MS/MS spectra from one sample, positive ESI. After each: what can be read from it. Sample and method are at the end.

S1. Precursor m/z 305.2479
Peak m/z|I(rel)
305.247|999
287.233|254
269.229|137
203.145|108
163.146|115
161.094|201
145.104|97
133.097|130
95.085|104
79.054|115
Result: Tentative composition C20H33O2+. Elutes at 9.7 min.

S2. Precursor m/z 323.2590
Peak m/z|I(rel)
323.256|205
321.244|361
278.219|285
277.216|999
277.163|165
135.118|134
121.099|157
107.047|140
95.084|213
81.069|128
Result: Tentative composition C20H35O3+. Elutes at 9.7 min.
Peak formulas, by exact mass: 81.069 C6H9+ | 95.084 C7H11+ | 107.047 C7H7O+ | 135.118 C10H15+ (C10H20O3 lost) | 277.216 C18H29O2+ (C2H6O lost) | 323.256 C20H35O3+ (precursor)

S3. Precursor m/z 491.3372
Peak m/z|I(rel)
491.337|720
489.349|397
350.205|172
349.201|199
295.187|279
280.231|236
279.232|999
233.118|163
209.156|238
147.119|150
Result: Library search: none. No confident formula. Elutes at 9.7 min.

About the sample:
Organism or sample type: Mus musculus
Mass spectrometer: maXis
Preparation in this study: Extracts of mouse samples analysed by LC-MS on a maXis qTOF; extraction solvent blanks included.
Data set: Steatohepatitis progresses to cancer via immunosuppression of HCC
